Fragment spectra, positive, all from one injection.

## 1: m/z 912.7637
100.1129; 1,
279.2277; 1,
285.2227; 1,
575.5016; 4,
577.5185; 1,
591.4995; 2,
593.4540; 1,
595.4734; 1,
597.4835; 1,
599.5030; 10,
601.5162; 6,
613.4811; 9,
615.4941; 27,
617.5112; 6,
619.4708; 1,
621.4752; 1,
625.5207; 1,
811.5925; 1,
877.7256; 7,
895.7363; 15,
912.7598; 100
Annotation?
Ion formula probably C57H102NO7+. RT = 9.1 min.
Peak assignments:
912.7598 C57H102NO7+ (precursor)
895.7363 C57H99O7+ loss of NH3
877.7256 C57H97O6+ loss of H2O + NH3
617.5112 C39H69O5+
615.4941 C39H67O5+
613.4811 C39H65O5+
601.5162 C39H69O4+
599.5030 C39H67O4+
597.4835 C39H65O4+
591.4995 C37H67O5+
577.5185 C37H69O4+
575.5016 C37H67O4+

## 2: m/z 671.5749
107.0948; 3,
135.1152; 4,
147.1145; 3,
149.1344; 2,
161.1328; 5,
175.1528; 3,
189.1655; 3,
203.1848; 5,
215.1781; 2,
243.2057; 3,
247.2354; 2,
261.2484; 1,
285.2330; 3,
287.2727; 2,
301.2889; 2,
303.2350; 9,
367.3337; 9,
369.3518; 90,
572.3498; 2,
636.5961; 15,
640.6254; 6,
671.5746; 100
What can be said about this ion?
A weak lead: CE 20:5, C47H74O2, [M+H]+. This scan alone may not settle the call. Estimated probability 0.68. RT = 9.2 min.
Peak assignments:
671.5746 C47H75O2+ (precursor)
369.3518 C27H45+
367.3337 C27H43+
161.1328 C12H17+

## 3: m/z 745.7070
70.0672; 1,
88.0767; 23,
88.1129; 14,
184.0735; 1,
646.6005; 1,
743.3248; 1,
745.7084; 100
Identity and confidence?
Fragments with one fitting formula: 88.1129 C5H14N+, 88.0767 C4H10NO+. RT = 9.2 min

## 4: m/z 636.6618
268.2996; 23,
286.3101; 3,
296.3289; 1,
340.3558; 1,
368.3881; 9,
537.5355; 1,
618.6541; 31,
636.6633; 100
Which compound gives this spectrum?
Tentatively N-[(2S,3R)-3-hydroxyoctadecan-2-yl]tetracosanamide, CCCCCCCCCCCCCCCCCCCCCCCC(=O)NC(C)C(O)CCCCCCCCCCCCCCC or a related isomer (C42H85NO2, [M+H]+). Estimated probability 0.53. RT = 9.2 min.
Peak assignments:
636.6633 C42H86NO2+ (precursor)
618.6541 C42H84NO+ loss of H2O
368.3881 C24H50NO+
286.3101 C18H40NO+
268.2996 C18H38N+
Candidates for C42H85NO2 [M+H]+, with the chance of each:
N-[(2S,3R)-3-hydroxyoctadecan-2-yl]tetracosanamide, CCCCCCCCCCCCCCCCCCCCCCCC(=O)NC(C)C(O)CCCCCCCCCCCCCCC, p=0.53
N-(1-hydroxyoctadecan-2-yl)tetracosanamide, CCCCCCCCCCCCCCCCCCCCCCCC(=O)NC(CO)CCCCCCCCCCCCCCCC, p=0.05
none of these, p=0.42

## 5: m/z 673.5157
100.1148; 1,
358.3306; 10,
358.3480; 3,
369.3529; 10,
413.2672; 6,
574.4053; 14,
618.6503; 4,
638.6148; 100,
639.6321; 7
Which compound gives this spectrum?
Reads as inorganic or metal-containing ion. This scan alone may not settle the call. Estimated probability 0.71. RT = 9.2 min

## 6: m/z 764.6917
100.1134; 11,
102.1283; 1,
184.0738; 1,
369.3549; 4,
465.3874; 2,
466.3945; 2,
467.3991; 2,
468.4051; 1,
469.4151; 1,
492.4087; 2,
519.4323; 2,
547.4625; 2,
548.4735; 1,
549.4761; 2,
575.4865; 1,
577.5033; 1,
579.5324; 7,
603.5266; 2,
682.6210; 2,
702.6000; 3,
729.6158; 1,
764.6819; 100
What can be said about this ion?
Fragments with one fitting formula: 102.1283 C6H16N+. RT = 9.2 min

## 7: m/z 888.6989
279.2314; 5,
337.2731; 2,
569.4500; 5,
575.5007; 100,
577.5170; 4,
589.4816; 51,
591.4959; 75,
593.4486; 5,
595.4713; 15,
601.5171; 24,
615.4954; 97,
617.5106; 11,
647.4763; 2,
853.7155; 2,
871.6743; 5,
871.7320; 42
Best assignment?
Ion formula probably C57H94NO6+. RT = 9.3 min.
Peak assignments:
617.5106 C39H69O5+
615.4954 C39H67O5+
601.5171 C39H69O4+
595.4713 C39H63O4+
591.4959 C37H67O5+
589.4816 C37H65O5+
577.5170 C37H69O4+
575.5007 C37H67O4+
279.2314 C18H31O2+

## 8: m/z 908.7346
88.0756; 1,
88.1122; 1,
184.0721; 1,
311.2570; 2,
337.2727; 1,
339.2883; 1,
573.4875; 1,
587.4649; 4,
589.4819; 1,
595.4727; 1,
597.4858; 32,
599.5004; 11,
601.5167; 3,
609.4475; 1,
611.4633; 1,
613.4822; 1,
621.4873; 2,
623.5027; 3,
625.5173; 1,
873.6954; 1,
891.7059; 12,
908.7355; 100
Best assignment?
Likely formula C57H94O7 ([M+NH4]+, ion C57H98NO7+). Class: Glycerolipids. Estimated probability 0.98. RT = 9.4 min.
Peak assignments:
908.7355 C57H98NO7+ (precursor)
891.7059 C57H95O7+ loss of NH3
625.5173 C41H69O4+
623.5027 C41H67O4+
621.4873 C41H65O4+
613.4822 C39H65O5+
601.5167 C39H69O4+
599.5004 C39H67O4+
597.4858 C39H65O4+
587.4649 C37H63O5+
311.2570 C19H35O3+

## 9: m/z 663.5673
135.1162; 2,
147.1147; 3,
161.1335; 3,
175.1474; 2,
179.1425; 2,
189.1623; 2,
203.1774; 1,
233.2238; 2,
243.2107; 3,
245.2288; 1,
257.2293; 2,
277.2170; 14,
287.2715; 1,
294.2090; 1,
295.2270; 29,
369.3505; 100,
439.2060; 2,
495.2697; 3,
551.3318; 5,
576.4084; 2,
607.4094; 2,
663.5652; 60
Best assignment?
Tentative formulas, best first: C40H75N2O5+ 0.15. RT = 9.4 min

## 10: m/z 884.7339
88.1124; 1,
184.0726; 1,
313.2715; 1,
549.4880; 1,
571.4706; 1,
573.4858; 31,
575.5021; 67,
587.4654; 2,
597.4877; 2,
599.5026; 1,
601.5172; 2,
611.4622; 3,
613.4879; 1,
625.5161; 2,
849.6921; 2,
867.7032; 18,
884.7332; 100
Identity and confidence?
Ion formula probably C55H98NO7+. RT = 9.5 min.
Peak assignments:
884.7332 C55H98NO7+ (precursor)
867.7032 C55H95O7+ loss of NH3
575.5021 C37H67O4+
573.4858 C37H65O4+

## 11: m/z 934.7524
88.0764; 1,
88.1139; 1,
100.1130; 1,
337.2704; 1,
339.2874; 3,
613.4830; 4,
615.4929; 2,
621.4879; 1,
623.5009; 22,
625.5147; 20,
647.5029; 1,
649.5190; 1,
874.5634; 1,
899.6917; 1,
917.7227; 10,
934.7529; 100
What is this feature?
Likely formula C59H96O7 ([M+NH4]+, ion C59H100NO7+). Class: Glycerolipids. Estimated probability 0.89. RT = 9.5 min.
Peak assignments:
934.7529 C59H100NO7+ (precursor)
917.7227 C59H97O7+ loss of NH3
625.5147 C41H69O4+
623.5009 C41H67O4+
621.4879 C41H65O4+
613.4830 C39H65O5+
339.2874 C21H39O3+

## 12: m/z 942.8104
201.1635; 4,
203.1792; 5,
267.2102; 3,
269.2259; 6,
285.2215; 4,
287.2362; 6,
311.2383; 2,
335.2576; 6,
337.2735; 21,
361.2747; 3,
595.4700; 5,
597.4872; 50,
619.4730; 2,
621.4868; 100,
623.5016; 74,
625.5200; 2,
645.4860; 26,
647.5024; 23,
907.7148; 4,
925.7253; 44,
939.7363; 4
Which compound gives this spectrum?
Ion formula C57H109NNaO7+; adduct and structure open. Another ion of the same compound would help confirm this. RT = 9.7 min

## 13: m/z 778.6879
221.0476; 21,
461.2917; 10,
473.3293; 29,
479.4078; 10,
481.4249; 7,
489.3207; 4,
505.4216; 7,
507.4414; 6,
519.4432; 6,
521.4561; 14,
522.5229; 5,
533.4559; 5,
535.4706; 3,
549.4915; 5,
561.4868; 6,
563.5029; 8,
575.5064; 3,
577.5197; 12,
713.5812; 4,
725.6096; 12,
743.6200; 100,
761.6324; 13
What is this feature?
Ion formula C48H92NO6+; adduct and structure open. RT = 9.7 min

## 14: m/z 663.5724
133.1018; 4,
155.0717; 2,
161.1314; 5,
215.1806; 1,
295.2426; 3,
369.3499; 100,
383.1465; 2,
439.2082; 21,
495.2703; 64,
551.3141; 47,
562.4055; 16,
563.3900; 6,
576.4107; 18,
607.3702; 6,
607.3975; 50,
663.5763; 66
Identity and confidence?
Ion formula probably C45H75O3+. RT = 9.9 min

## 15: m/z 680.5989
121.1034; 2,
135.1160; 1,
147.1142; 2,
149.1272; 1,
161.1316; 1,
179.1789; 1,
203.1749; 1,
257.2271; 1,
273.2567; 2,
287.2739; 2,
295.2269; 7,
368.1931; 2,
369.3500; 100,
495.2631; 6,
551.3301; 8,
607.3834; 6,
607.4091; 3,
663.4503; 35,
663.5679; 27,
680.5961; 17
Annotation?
Tentatively CCCc1oc(CCCCCCCCC(=O)OC2CCC3(C)C(=CCC4C3CCC3(C)C(C(C)CCCC(C)C)CCC43)C2)c(C)c1C or a related isomer (C45H74O3, [M+NH4]+). Class: Steroids and steroid derivatives. Estimated probability 0.52. RT = 9.9 min.
Peak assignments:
680.5961 C45H78NO3+ (precursor)
663.5679 C45H75O3+ loss of NH3
369.3500 C27H45+
295.2269 C18H31O3+
Candidates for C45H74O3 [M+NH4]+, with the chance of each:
CCCCCc1oc(CCCCCCC(=O)OC2CCC3(C)C(=CCC4C3CCC3(C)C(C(C)CCCC(C)C)CCC43)C2)c(C)c1C, p=0.14
CCCc1oc(CCCCCCCCC(=O)OC2CCC3(C)C(=CCC4C3CCC3(C)C(C(C)CCCC(C)C)CCC43)C2)c(C)c1C, p=0.10
none of these, p=0.76

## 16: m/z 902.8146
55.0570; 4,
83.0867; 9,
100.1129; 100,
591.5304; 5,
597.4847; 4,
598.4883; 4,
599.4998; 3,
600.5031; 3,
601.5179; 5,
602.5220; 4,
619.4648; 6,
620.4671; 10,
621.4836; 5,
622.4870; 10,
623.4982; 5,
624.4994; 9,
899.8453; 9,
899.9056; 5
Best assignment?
Ion formula probably C57H108NO6+. Estimated probability 0.78. RT = 10.0 min.
Peak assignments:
601.5179 C39H69O4+
83.0867 C6H11+

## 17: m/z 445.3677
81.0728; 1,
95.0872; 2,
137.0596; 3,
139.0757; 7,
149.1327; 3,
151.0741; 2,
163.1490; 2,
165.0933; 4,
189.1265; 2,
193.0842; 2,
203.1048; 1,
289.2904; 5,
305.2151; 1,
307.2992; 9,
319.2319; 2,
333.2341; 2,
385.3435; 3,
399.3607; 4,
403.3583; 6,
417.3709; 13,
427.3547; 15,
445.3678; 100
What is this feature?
Ion formula C29H49O3+; adduct and structure open. This scan alone may not settle the call. Estimated probability 0.94. RT = 10.1 min.
Peak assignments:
445.3678 C29H49O3+ (precursor)
427.3547 C29H47O2+ loss of H2O
417.3709 C28H49O2+ loss of CO
403.3583 C27H47O2+ loss of C2H2O
399.3607 C28H47O+ loss of CH2O2
307.2992 C21H39O+
289.2904 C21H37+
189.1265 C13H17O+
163.1490 C12H19+
149.1327 C11H17+
139.0757 C8H11O2+
137.0596 C8H9O2+

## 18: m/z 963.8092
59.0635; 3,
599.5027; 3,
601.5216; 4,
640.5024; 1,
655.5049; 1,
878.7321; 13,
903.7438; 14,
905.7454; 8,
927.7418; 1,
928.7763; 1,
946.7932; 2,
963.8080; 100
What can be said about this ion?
Ion formula probably C61H107N2O6+. Another ion of the same compound would help confirm this. Estimated probability 0.76. RT = 10.2 min.
Peak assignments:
963.8080 C61H107N2O6+ (precursor)
946.7932 C61H104NO6+ loss of NH3
928.7763 C61H102NO5+ loss of H2O + NH3
905.7454 C58H99NO6+•
903.7438 C59H99O6+ loss of C2H8N2
655.5049 C40H67N2O5+
601.5216 C39H69O4+

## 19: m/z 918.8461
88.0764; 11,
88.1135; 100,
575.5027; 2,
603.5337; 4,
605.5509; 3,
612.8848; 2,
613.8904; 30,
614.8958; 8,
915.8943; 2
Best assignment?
Ion formula probably C58H112NO6+. RT = 10.3 min

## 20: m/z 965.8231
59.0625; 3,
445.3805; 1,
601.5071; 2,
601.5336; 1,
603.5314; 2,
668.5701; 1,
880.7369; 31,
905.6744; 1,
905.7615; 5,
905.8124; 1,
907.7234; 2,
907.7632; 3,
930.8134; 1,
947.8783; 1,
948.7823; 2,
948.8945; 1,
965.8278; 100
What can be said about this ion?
Ion formula probably C61H109N2O6+. Another ion of the same compound would help confirm this. Estimated probability 0.85. RT = 10.4 min.
Peak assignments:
965.8278 C61H109N2O6+ (precursor)
905.7615 C59H101O6+ loss of C2H8N2
880.7369 C56H98NO6+ loss of C5H11N

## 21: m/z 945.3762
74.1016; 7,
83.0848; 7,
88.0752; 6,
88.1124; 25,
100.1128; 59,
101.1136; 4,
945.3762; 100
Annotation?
Fragments with one fitting formula: 100.1128 C6H14N+, 88.1124 C5H14N+, 88.0752 C4H10NO+, 83.0848 C6H11+. RT = 10.4 min

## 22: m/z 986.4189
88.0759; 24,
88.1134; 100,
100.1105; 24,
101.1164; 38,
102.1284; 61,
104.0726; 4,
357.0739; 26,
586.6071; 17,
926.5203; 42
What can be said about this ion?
Fragments with one fitting formula: 102.1284 C6H16N+, 88.0759 C4H10NO+. RT = 10.4 min

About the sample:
Organism or sample type: Homo sapiens
Run details: material: plasma; method: reversed-phase LC-MS, positive mode, QTOF; clinical group: scleroderma, low risk of PAH; treatment: rest
Title: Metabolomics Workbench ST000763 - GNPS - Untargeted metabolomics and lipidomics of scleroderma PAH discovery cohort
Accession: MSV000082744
